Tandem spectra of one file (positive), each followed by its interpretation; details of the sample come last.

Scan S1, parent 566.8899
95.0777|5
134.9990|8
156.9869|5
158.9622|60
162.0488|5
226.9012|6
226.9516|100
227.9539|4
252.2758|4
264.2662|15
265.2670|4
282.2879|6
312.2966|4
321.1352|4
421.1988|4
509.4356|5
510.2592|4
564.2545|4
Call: Probably not a sample metabolite as such: salt cluster ion, C8O8F12Na5+. Confidence 0.86. RT = 10.1 min

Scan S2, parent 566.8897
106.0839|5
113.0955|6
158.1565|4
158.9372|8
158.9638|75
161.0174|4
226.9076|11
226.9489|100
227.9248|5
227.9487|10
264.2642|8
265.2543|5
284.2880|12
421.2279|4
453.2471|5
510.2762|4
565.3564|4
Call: Probably not a sample metabolite as such: salt cluster ion, C8H8O16Na9+. Confidence 0.57. RT = 10.2 min

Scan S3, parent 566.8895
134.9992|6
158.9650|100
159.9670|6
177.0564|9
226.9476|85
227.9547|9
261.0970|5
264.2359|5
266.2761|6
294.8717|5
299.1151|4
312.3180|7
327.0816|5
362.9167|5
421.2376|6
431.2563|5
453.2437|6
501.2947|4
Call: Probably not a sample metabolite as such: salt cluster ion, C8O8F12Na5+. Confidence 0.86. RT = 10.2 min

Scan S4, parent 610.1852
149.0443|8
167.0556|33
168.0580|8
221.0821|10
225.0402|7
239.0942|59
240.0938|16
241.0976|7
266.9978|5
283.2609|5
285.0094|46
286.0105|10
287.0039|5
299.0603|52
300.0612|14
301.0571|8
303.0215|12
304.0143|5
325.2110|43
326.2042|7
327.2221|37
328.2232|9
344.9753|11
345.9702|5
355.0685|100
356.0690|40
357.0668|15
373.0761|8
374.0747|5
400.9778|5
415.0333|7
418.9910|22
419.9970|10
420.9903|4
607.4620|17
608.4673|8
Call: Likely siloxane background ion. Confidence 0.95. RT = 9.8 min

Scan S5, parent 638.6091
123.0731|2
185.2083|2
209.1629|2
226.9609|3
247.2192|2
265.2896|2
266.2764|4
270.2644|2
283.2609|100 C18H35O2+
284.2588|14 C17H34NO2+
285.2651|4
286.2213|3
301.9924|2
311.1985|2
311.2957|87 C20H39O2+
312.3023|14
312.3700|2
317.9070|2
353.2428|3
354.3834|3
359.2512|3
360.0624|2
361.2621|3
421.2075|4
574.4848|4
574.5258|5
620.6006|3
620.6411|2
621.6369|4
636.5148|2
638.6177|21
Call: Tentative composition C40H80NO4+. A better scan would help confirm this. Confidence 0.75. RT = 9.6 min

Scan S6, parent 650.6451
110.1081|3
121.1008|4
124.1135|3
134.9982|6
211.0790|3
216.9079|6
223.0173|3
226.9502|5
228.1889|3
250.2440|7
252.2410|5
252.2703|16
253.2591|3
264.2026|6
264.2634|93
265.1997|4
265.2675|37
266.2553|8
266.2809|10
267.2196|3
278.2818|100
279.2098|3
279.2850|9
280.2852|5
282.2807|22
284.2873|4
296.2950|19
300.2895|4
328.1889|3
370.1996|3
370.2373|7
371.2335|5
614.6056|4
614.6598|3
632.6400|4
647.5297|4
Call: Tentative composition C42H84NO3+. A better scan would help confirm this. RT = 9.3 min

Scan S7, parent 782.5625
106.9540|4
134.9975|3
146.9826|74
164.9748|5
184.0735|100 C5H15NO4P+
200.9531|4
216.9239|9
226.9487|10
259.0883|4
270.9787|4
315.0099|3
320.9625|3
367.2883|3
389.3081|7
441.2193|3
511.2447|4
577.5264|6
578.5153|4
579.5298|9 C37H71O4+
580.5172|4
597.4846|5
599.4127|6
599.4914|15
600.4620|3
600.4974|6
600.5351|4
601.4284|5
601.5229|9
721.4878|4
721.5321|4
722.5035|4
723.4842|9
725.5043|4
726.5303|5
780.5193|4
780.7219|3
Call: Probably PC 36:4, C44H80NO8P, as [M+H]+. Confidence 0.77. RT = 10.1 min

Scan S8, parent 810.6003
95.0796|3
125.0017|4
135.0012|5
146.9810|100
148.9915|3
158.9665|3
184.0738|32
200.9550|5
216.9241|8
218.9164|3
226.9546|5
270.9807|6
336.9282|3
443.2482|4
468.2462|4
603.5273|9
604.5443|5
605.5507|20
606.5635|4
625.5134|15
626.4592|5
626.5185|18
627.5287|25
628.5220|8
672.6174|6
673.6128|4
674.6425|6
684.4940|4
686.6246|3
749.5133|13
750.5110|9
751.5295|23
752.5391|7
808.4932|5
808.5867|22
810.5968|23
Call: Tentative composition C46H85NO8P+. A better scan would help confirm this. RT = 10.1 min

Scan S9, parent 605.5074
134.9995|2
149.1249|2
155.0695|1
195.1387|1
226.9171|1
271.9698|1
305.2487|1
321.2424|2
323.1794|2
323.2545|51 C18H36NaO3+
324.2617|11
349.2403|2
349.2659|2
450.4235|2
510.2432|1
588.4523|1
602.5081|2
603.4045|4
603.4600|5
603.5089|3
605.5081|100 C36H70NaO5+ precursor
Call: Tentative composition C36H70NaO5+. Confidence 0.60. RT = 9.3 min

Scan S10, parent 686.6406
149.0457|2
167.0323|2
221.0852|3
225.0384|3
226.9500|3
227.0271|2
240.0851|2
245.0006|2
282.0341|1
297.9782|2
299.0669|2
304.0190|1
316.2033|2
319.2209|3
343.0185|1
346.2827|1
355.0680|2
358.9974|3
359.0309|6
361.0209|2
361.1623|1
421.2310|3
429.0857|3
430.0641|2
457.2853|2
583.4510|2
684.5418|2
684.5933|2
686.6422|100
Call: Tentative composition C43H85NNaO3+. This ion alone may not settle the call. RT = 10.3 min

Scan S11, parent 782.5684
130.1287|3
135.0022|7
146.9819|74
158.9538|5
164.9163|4
164.9931|6
184.0740|100 C5H15NO4P+
216.9248|5
226.9438|8
270.9906|4
315.0016|5
356.2466|3
437.2165|3
467.2522|6 C25H40O6P+
576.5054|5
577.4987|6
578.5198|4
579.5323|8 C37H71O4+
597.4699|6
597.5158|4
598.4739|3
599.4542|4
599.5115|15
600.5090|5
601.5326|6
602.5030|5
603.5305|3
646.5112|3
716.6606|4
718.4799|4
718.6765|4
719.7012|4
721.4684|5
723.4677|10
724.5124|9
782.5667|15 C44H81NO8P+ precursor
Call: C44H81NO8P+; most likely C44H80NO8P as [M+H]+. No structure assigned. Likely class: Glycerophospholipids. Confidence 0.76. RT = 10.1 min

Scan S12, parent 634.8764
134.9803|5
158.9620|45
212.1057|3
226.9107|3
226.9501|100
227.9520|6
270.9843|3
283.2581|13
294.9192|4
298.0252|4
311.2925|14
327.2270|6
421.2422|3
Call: Likely inorganic or metal-containing ion. Confidence 0.80. RT = 10.6 min

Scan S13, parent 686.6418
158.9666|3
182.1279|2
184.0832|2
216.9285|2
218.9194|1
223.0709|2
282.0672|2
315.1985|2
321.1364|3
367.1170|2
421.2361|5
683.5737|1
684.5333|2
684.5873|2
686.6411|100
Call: Tentative composition C43H85NNaO3+. This ion alone may not settle the call. RT = 10.3 min

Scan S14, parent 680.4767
134.9993|6
200.9477|4
216.9190|6
226.9581|6
270.9773|3
326.2142|3
383.1360|5
421.2246|3
439.2010|17 C26H32O4P+
440.2139|8
441.2021|2
495.1788|7
495.2615|100 C30H40O4P+
496.2633|37
497.1811|3
497.2738|6
551.3281|74 C34H48O4P+
552.2092|5
552.2712|6
552.3329|39 C34H49O4P+•
553.3284|7
607.2783|4
607.3847|46
608.3004|2
608.3929|27
609.3683|5
663.2333|2
663.3153|2
663.3602|3
663.4506|26 C42H64O4P+ loss of NH3
664.4572|11 C42H65O4P+•
665.4636|5
Call: Tentative composition C42H67NO4P+. Confidence 0.86. RT = 9.9 min

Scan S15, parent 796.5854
95.0806|3
146.9815|49
163.9980|4
164.0142|3
164.9889|4
184.0724|28 C5H15NO4P+
194.9981|4
216.9254|6
226.9525|4
270.9645|3
325.2244|3
327.2229|4
542.2572|4
542.4896|4
591.5365|19
592.5394|6
593.4642|4
613.5173|15 C40H69O4+
614.5135|10 C39H68NO4+
653.5460|3
660.5546|5 C41H74NO5+
660.6172|14
661.5963|4
661.6249|6
663.5203|3
672.4406|4
672.6243|100 C44H82NO3+
673.6241|22
674.6216|10
725.5424|4
737.4583|6
737.5038|17
738.4178|4
738.5174|15 C42H75O8P+•
739.5179|3
794.4642|3
Call: Tentative composition C45H83NO8P+. RT = 9.6 min

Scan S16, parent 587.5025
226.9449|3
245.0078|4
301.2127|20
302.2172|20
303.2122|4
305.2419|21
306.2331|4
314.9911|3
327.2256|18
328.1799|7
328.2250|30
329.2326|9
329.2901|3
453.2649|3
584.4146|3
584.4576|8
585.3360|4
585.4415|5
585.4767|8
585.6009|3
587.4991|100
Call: Tentative composition C36H68NaO4+. RT = 10.2 min

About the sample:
Source given for the study: animalia
Acquired on: maXis
Preparation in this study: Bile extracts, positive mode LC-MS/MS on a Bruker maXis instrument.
Material: bile
Method: positive mode LC-MS/MS, maXis
Data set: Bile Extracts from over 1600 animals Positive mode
Tags: Bile Acids, Animals, Bile Salts
